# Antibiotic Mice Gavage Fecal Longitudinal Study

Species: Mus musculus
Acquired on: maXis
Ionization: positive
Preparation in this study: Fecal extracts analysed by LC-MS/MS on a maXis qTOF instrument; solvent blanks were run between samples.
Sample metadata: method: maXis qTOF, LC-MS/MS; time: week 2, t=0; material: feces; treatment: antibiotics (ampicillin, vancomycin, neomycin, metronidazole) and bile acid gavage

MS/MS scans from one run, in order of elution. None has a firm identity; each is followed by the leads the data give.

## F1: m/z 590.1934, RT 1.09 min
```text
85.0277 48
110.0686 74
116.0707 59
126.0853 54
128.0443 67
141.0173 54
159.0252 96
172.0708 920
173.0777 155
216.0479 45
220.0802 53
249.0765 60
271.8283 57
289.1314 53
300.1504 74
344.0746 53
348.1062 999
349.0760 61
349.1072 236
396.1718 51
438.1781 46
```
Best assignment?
Low-mass fragments fit 172.0708 C6H10N3O3+, 116.0707 C5H10NO2+.

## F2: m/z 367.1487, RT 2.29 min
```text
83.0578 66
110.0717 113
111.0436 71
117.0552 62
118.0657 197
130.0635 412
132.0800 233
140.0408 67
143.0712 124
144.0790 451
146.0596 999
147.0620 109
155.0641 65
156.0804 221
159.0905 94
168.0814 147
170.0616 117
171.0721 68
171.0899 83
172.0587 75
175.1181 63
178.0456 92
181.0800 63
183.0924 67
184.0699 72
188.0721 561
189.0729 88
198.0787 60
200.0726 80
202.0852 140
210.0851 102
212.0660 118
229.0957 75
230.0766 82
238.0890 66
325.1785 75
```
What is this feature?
Tentative composition C17H23N2O7+. A better scan would help confirm this.

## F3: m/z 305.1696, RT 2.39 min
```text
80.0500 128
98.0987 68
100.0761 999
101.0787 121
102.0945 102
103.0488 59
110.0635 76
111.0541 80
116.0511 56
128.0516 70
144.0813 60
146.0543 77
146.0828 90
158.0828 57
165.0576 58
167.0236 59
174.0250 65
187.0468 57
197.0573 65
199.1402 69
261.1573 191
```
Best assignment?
Low-mass fragments fit 111.0541 C5H7N2O+, 100.0761 C5H10NO+.

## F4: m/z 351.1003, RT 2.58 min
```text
87.0286 91
91.0542 246 = C7H7+
94.0680 108
103.0523 126
106.0650 257 = C7H8N+
114.0375 758 = C5H8NS+
117.0441 91 = C7H5N2+
118.0619 162
120.0814 76
121.0094 91 = C7H5S+
128.0524 82 = C6H10NS+
130.0656 87
131.0513 89 = C6H11OS+
132.0464 73 = C5H10NOS+
132.0825 189
137.0696 195 = C7H9N2O+
145.0765 228
146.0550 122
147.0425 87 = C9H7O2+
147.0921 427
158.0632 99 = C7H12NOS+
160.0427 999 = C6H10NO2S+
162.0383 197 = C5H8NO5+
164.0707 120 = C9H10NO2+
167.0809 68 = C8H11N2O2+
172.0736 86
186.0703 73
187.0870 83
200.0452 74
201.0667 176
204.0802 170 = C15H10N+
210.1147 78
212.1074 68
234.0910 70
281.0769 81
291.0829 71
```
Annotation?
C16H19N2O5S+; most likely C16H18N2O5S as [M+H]+. No structure assigned. Confidence 0.84.
Structure candidates for C16H18N2O5S [M+H]+, most likely first: penicillin v, CC1(C)SC2C(NC(=O)COc3ccccc3)C(=O)N2C1C(=O)O, p=0.30; CC1(C)SC2C(NC(=O)C(O)c3ccccc3)C(=O)N2C1C(=O)O, p=0.20; Penicillin X, CC1(C)SC2C(NC(=O)Cc3ccc(O)cc3)C(=O)N2C1C(=O)O, p=0.06; something else, p=0.44

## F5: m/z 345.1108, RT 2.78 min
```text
117.0337 157
145.0279 999
146.0290 151
149.0612 183
177.0537 880 = C10H9O3+
178.0587 90
248.1261 122
```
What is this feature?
Tentative composition C19H18FO5+. A better scan would help confirm this. Confidence 0.69.
Structure candidates for C19H17FO5 [M+H]+, most likely first: COc1cc(C=CC(=O)OC(C)C(=O)c2ccc(F)cc2)ccc1O, p=0.17; something else, p=0.83

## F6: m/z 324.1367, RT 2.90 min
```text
91.0543 52 = C7H7+
100.0382 55 = C4H6NO2+
106.0643 257 = C7H8N+
113.0292 51
114.0369 191 = C5H8NS+
117.0553 54
128.0522 213 = C6H10NS+
130.0633 66
132.0810 68 = C9H10N+
134.0599 45 = C8H8NO+
142.0656 42
147.0913 112 = C9H11N2+
150.1123 67 = C6H16NO3+
151.1221 999 = C9H15N2+
152.1260 105
160.0410 103 = C6H10NO2S+
174.0575 77 = C7H12NO2S+
175.0859 42 = C10H11N2O+
177.1357 52
189.0673 65
191.1518 50
216.0841 55 = C13H14NS+
219.1829 60
235.1792 344
236.1844 68
276.2043 74
278.2224 236
280.2002 126
322.2112 135
```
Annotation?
Tentative composition C15H22N3O3S+. Confidence 0.65.
Structure candidates for C15H21N3O3S [M+H]+, most likely first: CC1(C)SC(CNC(=O)C(N)c2ccccc2)NC1C(=O)O, p=0.47; CC1(C)SC(C(N)C(=O)NCc2ccccc2)NC1C(=O)O, p=0.05; something else, p=0.48

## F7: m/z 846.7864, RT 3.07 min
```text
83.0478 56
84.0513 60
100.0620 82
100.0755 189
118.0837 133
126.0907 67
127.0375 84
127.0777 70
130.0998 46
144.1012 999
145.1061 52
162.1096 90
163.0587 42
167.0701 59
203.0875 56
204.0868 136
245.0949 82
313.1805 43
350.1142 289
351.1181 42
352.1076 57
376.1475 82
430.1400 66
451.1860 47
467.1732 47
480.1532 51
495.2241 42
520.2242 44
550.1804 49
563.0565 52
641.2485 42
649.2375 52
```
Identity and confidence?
Low-mass fragments fit 167.0701 C9H11O3+, 100.0755 C5H10NO+.

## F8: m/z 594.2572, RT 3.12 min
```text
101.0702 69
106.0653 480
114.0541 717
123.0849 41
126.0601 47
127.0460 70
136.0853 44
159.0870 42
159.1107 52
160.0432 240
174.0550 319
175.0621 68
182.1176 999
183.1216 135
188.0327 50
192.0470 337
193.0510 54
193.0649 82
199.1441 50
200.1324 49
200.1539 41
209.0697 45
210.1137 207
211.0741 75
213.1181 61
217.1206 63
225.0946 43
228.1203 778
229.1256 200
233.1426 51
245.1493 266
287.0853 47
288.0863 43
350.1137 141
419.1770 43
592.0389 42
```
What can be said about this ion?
Low-mass fragments fit 114.0541 C5H8NO2+, 106.0653 C7H8N+, 101.0702 C4H9N2O+.
